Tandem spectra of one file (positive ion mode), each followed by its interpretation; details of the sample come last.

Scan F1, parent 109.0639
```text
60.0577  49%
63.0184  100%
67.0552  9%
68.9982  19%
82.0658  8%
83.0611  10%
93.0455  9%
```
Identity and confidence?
By mass alone: 67.0552 C5H7+. tR 109 s.

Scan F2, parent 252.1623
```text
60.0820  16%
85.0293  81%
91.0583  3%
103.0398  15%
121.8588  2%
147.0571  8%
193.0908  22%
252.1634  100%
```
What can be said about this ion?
Losses from the precursor: C3H9N to 193.0908. Formula candidates: C11H26NO3S+ (85% of fragment height). Assuming C11H26NO3S+: main product ions: 193.0908 C8H17O3S+, 103.0398 C4H7O3+, 91.0583 C4H11S+, 85.0293 C4H5O2+, 60.0820 C3H10N+. tR 111 s.

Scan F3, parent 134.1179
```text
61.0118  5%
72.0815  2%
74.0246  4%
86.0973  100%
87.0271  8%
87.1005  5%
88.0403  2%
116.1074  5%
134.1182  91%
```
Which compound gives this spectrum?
Formula candidates: C6H16NO2+ (49% of fragment height). Assuming C6H16NO2+: main product ions: 116.1074 C6H14NO+, 86.0973 C5H12N+. tR 113 s.

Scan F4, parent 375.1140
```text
110.0356  33% C4H4N3O+
128.0461  100% C4H6N3O2+
129.0493  2%
152.0456  2%
197.0672  3%
225.0629  7%
243.0732  26% C8H11N4O5+ (*n1cnc(C(=O)NC(CC(=O)O)C(=O)O)c1N)
```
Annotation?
[M+H]+ of C13H18N4O9, probably Nc1c(C(=O)NC(CC(=O)O)C(=O)O)ncn1C1OC(CO)C(O)C1O. Likely class: Purine nucleosides. (p = 0.74). tR 119 s.
Ranked candidates for C13H18N4O9 [M+H]+: Nc1c(C(=O)NC(CC(=O)O)C(=O)O)ncn1C1OC(CO)C(O)C1O: 0.74 | other: 0.26

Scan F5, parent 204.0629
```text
68.9982  7% C3HO2+
87.0084  4%
105.0190  24%
111.0085  3%
115.0395  14% C5H7O3+ (loss of C4H4NNa)
129.0189  37% C6H4NNaO+•
130.0224  4%
130.0506  3%
133.0502  87%
134.0536  8%
157.0500  100% C8H8NNaO+•
158.0533  12%
204.0642  3% precursor
```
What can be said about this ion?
[M+Na]+ of C9H11NO3, probably Tyrosine, NC(Cc1ccc(O)cc1)C(=O)O. This ion alone may not settle the call. (p = 0.84). tR 120 s.

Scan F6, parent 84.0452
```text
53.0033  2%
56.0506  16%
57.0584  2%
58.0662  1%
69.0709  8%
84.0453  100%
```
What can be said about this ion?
Losses from the precursor: CO to 56.0506, CH5N to 53.0033. By mass alone: 56.0506 C3H6N+. tR 121 s.

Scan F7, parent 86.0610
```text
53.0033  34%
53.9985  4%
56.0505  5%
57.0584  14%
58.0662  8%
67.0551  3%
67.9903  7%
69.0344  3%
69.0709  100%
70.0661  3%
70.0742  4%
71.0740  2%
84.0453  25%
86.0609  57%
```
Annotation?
By mass alone: 84.0453 C4H6NO+, 58.0662 C3H8N+. tR 122 s.

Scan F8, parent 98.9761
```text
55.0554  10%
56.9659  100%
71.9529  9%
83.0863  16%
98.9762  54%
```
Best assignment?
Reads as inorganic or metal-containing ion. (p = 0.80). tR 171 s.

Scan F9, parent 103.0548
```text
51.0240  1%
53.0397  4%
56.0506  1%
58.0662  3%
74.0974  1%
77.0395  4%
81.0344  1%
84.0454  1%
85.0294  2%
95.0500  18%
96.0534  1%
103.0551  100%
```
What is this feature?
Composition C8H7+; not identified further. A better scan would help confirm this. tR 242 s.

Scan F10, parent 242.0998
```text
64.0317  1%
78.0080  1%
112.0376  11% C3H7NNaO2+
153.0526  10% C6H10NaO3+ (loss of C3H7NO2)
224.0898  11% C9H15NNaO4+ (loss of H2O)
225.0930  1%
242.1005  100% precursor
```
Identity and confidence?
[M+Na]+ of C9H17NO5, probably pantothenic acid, CC(C)(CO)C(O)C(=O)NCCC(=O)O. (p = 0.85). tR 333 s.
Ranked candidates for C9H17NO5 [M+Na]+: pantothenic acid, CC(C)(CO)C(O)C(=O)NCCC(=O)O: 0.85 | other: 0.15

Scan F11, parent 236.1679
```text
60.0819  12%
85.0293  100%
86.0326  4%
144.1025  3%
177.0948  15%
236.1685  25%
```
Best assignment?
Losses from the precursor: C3H9N to 177.0948. Formula candidates: C11H26NO2S+ (85% of fragment height). The first would be C11H25NO2S as [M+H]+. Assuming C11H26NO2S+: assigned ions: 177.0948 C8H17O2S+, 85.0293 C4H5O2+, 60.0819 C3H10N+. tR 347 s.

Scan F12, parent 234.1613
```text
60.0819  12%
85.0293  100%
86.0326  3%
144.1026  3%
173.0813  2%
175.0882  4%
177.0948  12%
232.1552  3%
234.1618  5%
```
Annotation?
Ion formula probably C11H22NO4+. What was isolated is the M+2 isotope of that ion. (p = 0.85). tR 347 s.

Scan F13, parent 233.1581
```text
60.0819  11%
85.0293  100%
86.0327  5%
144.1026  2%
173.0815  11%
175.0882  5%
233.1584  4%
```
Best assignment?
Composition C11H22NO4+; not identified further. Likely class: Fatty Acyls. What was isolated is the M+1 isotope of that ion. (p = 0.98). tR 349 s.

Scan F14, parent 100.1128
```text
55.0554  51% C4H7+ (loss of C2H7N)
56.9660  47%
58.0662  14% C3H8N+ (loss of C3H6)
59.0613  3%
72.0818  3%
83.0865  100% C6H11+ (loss of NH3)
84.0452  4%
84.0895  4%
85.0294  6%
100.1130  46% precursor
```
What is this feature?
[M+H]+ of C6H13N, probably Cyclohexylamine, NC1CCCCC1. (p = 0.80). tR 372 s.
Ranked candidates for C6H13N [M+H]+: Cyclohexylamine, NC1CCCCC1: 0.80 | other: 0.20

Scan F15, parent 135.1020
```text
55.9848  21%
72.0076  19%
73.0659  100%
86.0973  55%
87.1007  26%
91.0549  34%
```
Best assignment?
By mass alone: 86.0973 C5H12N+, 73.0659 C4H9O+. tR 377 s.

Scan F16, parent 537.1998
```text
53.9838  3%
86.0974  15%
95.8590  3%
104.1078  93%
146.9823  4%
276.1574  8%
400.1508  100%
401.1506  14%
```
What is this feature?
By mass alone: 104.1078 C5H14NO+, 86.0974 C5H12N+. tR 392 s.

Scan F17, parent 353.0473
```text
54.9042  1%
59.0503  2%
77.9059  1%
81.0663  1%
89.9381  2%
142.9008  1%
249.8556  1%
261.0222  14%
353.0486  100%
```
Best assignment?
By mass alone: 59.0503 C3H7O+. Formula candidates: C19H13O5S+ (42% of fragment height). tR 459 s.

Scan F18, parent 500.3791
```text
57.0345  4% C3H5O+
59.0502  100% C3H7O+
81.0345  5% C5H5O+
97.0291  13% C5H5O2+
115.9853  3%
117.0916  29% C6H13O2+
129.1368  3%
175.1330  4% C9H19O3+
256.0986  3%
372.1734  3%
461.0911  3%
486.5517  3%
```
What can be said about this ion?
[M+NH4]+ of C24H50O9, probably PPG (8), CC(O)COC(C)COC(C)COC(C)COC(C)COC(C)COC(C)COC(C)CO. Likely class: Organooxygen compounds. (p = 0.70). tR 519 s.
Ranked candidates for C24H50O9 [M+NH4]+: PPG (8), CC(O)COC(C)COC(C)COC(C)COC(C)COC(C)COC(C)COC(C)CO: 0.70 | CC(O)COC(C)COC(C)COC(C)COCC(C)OCC(C)OCC(C)OCC(C)O: 0.06 | other: 0.24

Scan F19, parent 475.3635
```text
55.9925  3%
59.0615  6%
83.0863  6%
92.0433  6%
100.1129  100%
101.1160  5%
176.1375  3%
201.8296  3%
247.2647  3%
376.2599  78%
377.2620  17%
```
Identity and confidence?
By mass alone: 100.1129 C6H14N+, 83.0863 C6H11+, 59.0615 C2H7N2+. tR 573 s.

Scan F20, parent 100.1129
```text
55.0554  31% C4H7+ (loss of C2H7N)
58.0661  11% C3H8N+ (loss of C3H6)
72.0818  4% C4H10N+ (loss of C2H4)
82.0657  3%
83.0865  100% C6H11+ (loss of NH3)
100.1132  37% precursor
```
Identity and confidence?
[M+H]+ of C6H13N, probably Cyclohexylamine, NC1CCCCC1. Likely class: Organonitrogen compounds. (p = 0.72). tR 594 s.
Ranked candidates for C6H13N [M+H]+: Cyclohexylamine, NC1CCCCC1: 0.72 | other: 0.28

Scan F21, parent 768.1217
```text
123.8385  3%
136.0624  26% C5H6N5+
137.8444  3%
159.0588  5%
171.9961  3%
184.0742  36% C5H15NO4P+
184.0986  3%
235.2121  3%
252.0911  3%
261.1275  100%
262.1311  14%
428.0353  6%
674.6857  3%
```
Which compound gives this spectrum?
[M+H]+ of C21H36N7O16P3S; best candidate, uncertain: Coenzyme a, CC(C)(COP(=O)(O)OP(=O)(O)OCC1OC(n2cnc3c(N)ncnc32)C(O)C1OP(=O)(O)O)C(O)C(=O)NCCC(=O)NCCS. Likely class: Purine nucleotides. (p = 0.68). tR 597 s.
Ranked candidates for C21H36N7O16P3S [M+H]+: Coenzyme a, CC(C)(COP(=O)(O)OP(=O)(O)OCC1OC(n2cnc3c(N)ncnc32)C(O)C1OP(=O)(O)O)C(O)C(=O)NCCC(=O)NCCS: 0.68 | CC(C)(COP(=O)(O)OP(=O)(O)OCC1OC(n2cnc3c(N)ncnc32)C(OP(=O)(O)O)C1O)C(O)C(=O)NCCC(=O)NCCS: 0.04 | other: 0.28

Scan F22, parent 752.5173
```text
58.9785  4%
59.0612  5%
66.0947  4%
78.0930  5%
86.0973  36% C5H12N+
92.0436  9%
101.0352  4%
121.1021  5% C9H13+
136.8322  4%
146.9825  100% C2H5NaO4P+
182.1305  5%
184.0743  35%
195.9744  6%
308.6858  6%
395.9909  6%
547.4687  20%
569.4534  11%
582.8354  6%
```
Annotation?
Likely formula C40H76NO8P ([M+Na]+, ion C40H76NNaO8P+). Likely class: Glycerophospholipids. A better scan would help confirm this. (p = 0.82). tR 625 s.

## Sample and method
Organism or sample type: Homo sapiens
Mass spectrometer: Q Exactive
Sample metadata: material: cultured cells
Project: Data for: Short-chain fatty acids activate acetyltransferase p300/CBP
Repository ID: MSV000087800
